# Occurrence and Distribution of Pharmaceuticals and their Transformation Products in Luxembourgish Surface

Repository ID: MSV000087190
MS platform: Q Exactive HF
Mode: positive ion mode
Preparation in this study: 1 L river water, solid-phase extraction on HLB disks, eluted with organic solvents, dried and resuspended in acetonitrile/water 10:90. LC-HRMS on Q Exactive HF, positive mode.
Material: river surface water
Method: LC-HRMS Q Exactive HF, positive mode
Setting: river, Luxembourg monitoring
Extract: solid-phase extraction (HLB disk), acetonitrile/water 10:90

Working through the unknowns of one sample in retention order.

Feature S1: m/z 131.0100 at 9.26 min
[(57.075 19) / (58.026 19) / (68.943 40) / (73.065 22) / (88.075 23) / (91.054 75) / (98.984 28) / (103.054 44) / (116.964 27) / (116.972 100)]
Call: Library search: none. No formula scored well. Precursor loses CH4O to 98.984.

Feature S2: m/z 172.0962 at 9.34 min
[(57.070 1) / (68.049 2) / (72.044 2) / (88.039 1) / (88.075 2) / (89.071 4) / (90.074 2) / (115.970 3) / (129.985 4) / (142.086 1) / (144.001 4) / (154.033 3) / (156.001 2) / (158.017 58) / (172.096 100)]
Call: Ion formula probably C8H14NO3+. Possibly formed in the source.

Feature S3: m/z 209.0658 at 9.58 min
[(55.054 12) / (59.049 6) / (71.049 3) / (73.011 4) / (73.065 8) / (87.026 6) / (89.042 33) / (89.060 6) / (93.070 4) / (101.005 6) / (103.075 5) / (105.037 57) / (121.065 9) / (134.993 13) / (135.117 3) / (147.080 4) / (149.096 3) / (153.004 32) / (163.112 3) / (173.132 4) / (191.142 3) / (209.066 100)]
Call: The ion at 105.037 would be the monomer if this is a proton-bound dimer. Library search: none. Ranked ion formulas (unconfirmed): C8H17O2S2+ (79% of fragment height). Precursor loses C4H8 to 153.004. Low-mass fragments fit 89.060 C4H9O2+, 59.049 C3H7O+.

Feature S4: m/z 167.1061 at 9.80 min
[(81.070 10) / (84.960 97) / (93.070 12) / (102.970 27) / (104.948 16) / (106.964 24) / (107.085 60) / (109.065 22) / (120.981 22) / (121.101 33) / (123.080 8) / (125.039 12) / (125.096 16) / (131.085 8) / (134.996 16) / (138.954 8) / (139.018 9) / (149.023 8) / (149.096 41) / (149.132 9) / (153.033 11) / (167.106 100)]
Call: The ion is C10H15O2+. Another ion of the same compound would help confirm this.

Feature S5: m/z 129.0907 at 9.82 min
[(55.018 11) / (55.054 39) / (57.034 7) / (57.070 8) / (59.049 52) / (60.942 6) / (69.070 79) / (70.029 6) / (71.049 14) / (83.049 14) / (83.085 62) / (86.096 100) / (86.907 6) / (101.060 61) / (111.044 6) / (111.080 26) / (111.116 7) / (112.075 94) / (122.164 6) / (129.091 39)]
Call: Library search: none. No formula scored well. Precursor loses H2O to 111.080, C2H4 to 101.060, CH2O2 to 83.085, C2H4O2 to 69.070. Low-mass fragments fit 83.085 C6H11+, 70.029 C3H4NO+, 69.070 C5H9+, 59.049 C3H7O+, 57.070 C4H9+, 57.034 C3H5O+, 55.054 C4H7+, 55.018 C3H3O+.

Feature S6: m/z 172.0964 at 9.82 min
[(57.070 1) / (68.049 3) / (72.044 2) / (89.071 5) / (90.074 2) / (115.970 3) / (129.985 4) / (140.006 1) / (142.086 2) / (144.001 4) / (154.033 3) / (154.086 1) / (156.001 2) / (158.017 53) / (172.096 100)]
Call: Ion formula probably C8H14NO3+. Possibly formed in the source.

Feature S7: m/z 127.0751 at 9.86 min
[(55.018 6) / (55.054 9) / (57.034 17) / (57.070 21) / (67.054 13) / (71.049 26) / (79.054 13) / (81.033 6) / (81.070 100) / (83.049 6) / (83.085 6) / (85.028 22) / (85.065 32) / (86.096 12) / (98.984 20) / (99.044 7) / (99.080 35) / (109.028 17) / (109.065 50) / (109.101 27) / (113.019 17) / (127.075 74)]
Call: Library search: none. No formula scored well. Precursor loses H2O to 109.065, CO to 99.080, C2H2O to 85.065, CH2O2 to 81.070. Low-mass fragments fit 85.028 C4H5O2+, 83.085 C6H11+, 81.070 C6H9+, 79.054 C6H7+, 67.054 C5H7+, 57.070 C4H9+, 57.034 C3H5O+, 55.054 C4H7+, 55.018 C3H3O+.

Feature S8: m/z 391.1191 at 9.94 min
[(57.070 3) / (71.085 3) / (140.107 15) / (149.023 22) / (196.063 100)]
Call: The ion at 196.063 would be the monomer if this is a proton-bound dimer. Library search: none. Ranked ion formulas (unconfirmed): C14H24N4O5PS+ (100% of fragment height).

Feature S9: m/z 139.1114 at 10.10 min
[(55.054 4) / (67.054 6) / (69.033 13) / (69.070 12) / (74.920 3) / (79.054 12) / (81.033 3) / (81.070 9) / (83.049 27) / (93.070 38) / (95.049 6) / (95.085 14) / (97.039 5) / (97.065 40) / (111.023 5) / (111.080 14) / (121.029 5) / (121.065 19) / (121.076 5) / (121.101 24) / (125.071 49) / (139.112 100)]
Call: The ion is C9H15O+.
Peak assignments: 139.112 = C9H15O+ (precursor); 121.101 = C9H13+ (loss of H2O); 111.080 = C7H11O+ (loss of C2H4); 97.065 = C6H9O+ (loss of C3H6); 95.085 = C7H11+ (loss of C2H4O); 95.049 = C6H7O+ (loss of C3H8); 93.070 = C7H9+ (loss of C2H6O); 83.049 = C5H7O+ (loss of C4H8); 81.070 = C6H9+ (loss of C3H6O); 81.033 = C5H5O+ (loss of C4H10); 79.054 = C6H7+ (loss of C3H8O); 69.070 = C5H9+ (loss of C4H6O); 69.033 = C4H5O+ (loss of C5H10); 67.054 = C5H7+ (loss of C4H8O); 55.054 = C4H7+ (loss of C5H8O)

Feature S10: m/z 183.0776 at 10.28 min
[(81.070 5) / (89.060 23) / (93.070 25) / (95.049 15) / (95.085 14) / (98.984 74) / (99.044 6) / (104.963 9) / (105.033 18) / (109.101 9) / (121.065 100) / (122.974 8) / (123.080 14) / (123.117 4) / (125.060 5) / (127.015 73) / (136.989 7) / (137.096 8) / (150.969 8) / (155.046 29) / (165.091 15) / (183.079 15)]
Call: The ion is C6H16O4P+.

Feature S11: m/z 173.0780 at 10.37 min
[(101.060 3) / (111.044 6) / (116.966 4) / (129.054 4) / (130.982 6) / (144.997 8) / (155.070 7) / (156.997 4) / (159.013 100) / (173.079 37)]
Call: Ion formula probably C6H14NaO4+. Another ion of the same compound would help confirm this. Much of the strong signal is not assigned to this ion.

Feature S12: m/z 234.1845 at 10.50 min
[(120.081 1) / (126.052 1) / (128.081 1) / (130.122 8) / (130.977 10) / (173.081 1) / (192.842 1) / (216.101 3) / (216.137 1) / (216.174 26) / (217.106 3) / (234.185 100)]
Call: Ion C15H24NO+, likely [M+H]+ of C15H23NO; structure open.
Peak assignments: 234.185 = C15H24NO+ (precursor); 216.174 = C15H22N+ (loss of H2O); 130.122 = C7H16NO+
Chance of each structure for C15H23NO [M+H]+: CCC=CCCCNCC(O)c1ccccc1: 0.15; something else: 0.85

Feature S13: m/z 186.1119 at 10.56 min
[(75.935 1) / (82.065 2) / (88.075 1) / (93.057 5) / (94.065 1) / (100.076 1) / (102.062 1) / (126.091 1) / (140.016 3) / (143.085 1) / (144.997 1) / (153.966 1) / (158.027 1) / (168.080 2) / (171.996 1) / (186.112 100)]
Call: Ion C9H16NO3+, likely [M+H]+ of C9H15NO3; structure open.

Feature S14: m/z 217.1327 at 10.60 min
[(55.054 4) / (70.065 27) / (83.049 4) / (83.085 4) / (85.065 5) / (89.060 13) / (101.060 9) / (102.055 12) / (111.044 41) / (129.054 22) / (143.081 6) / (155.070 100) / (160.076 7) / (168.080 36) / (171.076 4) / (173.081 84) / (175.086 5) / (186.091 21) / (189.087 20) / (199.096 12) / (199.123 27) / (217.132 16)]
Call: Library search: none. No formula scored well. Precursor loses H2O to 199.123, CH5N to 186.091. Low-mass fragments fit 70.065 C4H8N+.

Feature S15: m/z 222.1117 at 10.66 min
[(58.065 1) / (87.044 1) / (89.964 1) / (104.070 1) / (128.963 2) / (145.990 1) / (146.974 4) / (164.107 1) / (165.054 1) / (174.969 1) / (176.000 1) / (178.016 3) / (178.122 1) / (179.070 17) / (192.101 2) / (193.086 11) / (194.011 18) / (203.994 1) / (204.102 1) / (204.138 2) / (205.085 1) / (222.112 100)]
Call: The ion is C12H16NO3+.
Peak assignments: 222.112 = C12H16NO3+ (precursor); 205.085 = C12H13O3+ (loss of NH3); 204.102 = C12H14NO2+ (loss of H2O); 193.086 = C11H13O3+ (loss of CH3N); 192.101 = C11H14NO2+ (loss of CH2O); 179.070 = C10H11O3+ (loss of C2H5N); 178.122 = C11H16NO+ (loss of CO2); 165.054 = C9H9O3+ (loss of C3H7N); 164.107 = C10H14NO+ (loss of C2H2O2); 104.070 = C4H10NO2+; 87.044 = C4H7O2+; 58.065 = C3H8N+
